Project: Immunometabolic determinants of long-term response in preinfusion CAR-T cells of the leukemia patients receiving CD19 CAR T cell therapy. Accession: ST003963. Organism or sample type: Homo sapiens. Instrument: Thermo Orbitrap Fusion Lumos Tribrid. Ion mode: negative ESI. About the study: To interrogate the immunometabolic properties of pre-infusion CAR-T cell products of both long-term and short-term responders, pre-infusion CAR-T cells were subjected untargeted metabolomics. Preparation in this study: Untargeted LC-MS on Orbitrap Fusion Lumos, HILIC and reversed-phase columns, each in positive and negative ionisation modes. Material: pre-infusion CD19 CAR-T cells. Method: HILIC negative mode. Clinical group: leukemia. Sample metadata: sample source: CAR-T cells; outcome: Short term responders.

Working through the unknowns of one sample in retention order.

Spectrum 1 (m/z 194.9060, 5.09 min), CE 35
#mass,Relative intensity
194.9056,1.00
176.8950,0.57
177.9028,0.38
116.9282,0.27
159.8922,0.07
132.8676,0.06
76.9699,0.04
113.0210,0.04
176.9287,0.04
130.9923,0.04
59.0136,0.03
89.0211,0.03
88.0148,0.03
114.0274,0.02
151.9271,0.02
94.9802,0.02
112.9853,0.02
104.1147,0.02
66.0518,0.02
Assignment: Reads as inorganic or metal-containing ion. (p = 0.80)

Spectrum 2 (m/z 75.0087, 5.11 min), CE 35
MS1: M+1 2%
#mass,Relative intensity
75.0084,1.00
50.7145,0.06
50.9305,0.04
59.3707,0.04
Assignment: Ion formula C2H3O3-; adduct and structure open. This scan alone may not settle the call.

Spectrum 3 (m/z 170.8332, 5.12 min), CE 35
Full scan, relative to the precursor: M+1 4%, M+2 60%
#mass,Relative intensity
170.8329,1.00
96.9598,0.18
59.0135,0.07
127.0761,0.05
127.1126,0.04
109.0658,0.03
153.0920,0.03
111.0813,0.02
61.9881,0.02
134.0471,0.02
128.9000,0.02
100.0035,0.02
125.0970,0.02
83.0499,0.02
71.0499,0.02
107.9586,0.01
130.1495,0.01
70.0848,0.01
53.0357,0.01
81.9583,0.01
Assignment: No annotation.

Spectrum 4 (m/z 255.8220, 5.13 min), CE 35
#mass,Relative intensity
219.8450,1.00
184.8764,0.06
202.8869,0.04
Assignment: Reads as inorganic or metal-containing ion. (p = 0.80)

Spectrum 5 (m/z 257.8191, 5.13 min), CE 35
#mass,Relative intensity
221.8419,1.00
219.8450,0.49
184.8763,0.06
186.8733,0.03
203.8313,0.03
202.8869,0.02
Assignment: Reads as inorganic or metal-containing ion. (p = 0.80)

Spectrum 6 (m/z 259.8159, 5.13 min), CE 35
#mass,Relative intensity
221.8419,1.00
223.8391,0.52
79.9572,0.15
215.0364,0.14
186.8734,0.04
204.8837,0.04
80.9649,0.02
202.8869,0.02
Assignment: Reads as inorganic or metal-containing ion. (p = 0.80)

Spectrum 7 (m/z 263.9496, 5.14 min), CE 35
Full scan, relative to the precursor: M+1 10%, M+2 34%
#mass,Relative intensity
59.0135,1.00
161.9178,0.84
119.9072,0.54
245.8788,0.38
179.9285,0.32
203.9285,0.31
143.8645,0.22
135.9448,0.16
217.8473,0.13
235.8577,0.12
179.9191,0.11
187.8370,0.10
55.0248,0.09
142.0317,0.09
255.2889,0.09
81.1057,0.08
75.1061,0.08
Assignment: Reads as inorganic or metal-containing ion. (p = 0.80)

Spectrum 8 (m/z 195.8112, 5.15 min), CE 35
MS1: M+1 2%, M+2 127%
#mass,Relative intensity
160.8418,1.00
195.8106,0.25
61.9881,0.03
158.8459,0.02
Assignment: Reads as inorganic or metal-containing ion. This scan alone may not settle the call. (p = 0.78)

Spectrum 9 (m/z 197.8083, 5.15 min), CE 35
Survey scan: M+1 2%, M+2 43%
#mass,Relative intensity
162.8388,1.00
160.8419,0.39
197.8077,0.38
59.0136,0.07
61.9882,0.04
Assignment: Reads as inorganic or metal-containing ion. (p = 0.80)

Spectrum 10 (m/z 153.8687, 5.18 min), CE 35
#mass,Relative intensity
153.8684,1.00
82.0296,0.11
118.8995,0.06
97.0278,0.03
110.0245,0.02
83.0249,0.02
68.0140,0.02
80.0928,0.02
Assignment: No annotation.

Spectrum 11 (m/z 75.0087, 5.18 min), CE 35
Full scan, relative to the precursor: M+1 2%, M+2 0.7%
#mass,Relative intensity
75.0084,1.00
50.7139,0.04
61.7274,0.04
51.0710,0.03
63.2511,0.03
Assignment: Ion formula C2H3O3-; adduct and structure open. This scan alone may not settle the call.

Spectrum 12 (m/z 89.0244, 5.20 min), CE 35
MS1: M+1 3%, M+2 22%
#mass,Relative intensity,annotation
89.0241,1.00,C3H5O3- precursor
59.0135,0.30,C2H3O2- (CH2O lost)
50.7146,0.07,
59.3274,0.05,
50.0127,0.05,
53.6706,0.04,
Assignment: Ion C3H5O3-, likely [M-H]- of C3H6O3; structure open. (p = 0.88).
Candidates for C3H6O3 [M-H]-, with the chance of each: 3-hydroxypropionic acid, O=C(O)CCO 8%; Methoxyacetic acid, COCC(=O)O 7%; 3-(hydroxymethyl)oxiran-2-ol, OCC1OC1O 5%; oxetane-2,2-diol, OC1(O)CCO1 3%; cyclopropane-1,1,2-triol, OC1CC1(O)O 3%; none of these 74%

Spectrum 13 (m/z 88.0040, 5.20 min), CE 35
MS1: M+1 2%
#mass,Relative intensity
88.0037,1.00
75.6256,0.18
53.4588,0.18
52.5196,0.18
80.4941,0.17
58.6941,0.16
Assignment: Ion formula C2H2NO3-; adduct and structure open. This scan alone may not settle the call.

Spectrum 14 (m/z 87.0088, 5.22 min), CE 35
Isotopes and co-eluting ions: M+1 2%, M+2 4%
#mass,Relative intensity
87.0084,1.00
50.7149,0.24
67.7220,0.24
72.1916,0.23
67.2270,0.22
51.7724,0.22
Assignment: Ion formula C3H3O3-; adduct and structure open. This scan alone may not settle the call.

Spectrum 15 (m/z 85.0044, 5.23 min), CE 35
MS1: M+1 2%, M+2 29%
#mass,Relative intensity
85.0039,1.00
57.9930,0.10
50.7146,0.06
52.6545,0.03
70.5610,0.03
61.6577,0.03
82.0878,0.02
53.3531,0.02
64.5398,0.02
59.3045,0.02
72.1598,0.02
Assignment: Ion formula C2HN2O2-; adduct and structure open. This scan alone may not settle the call.
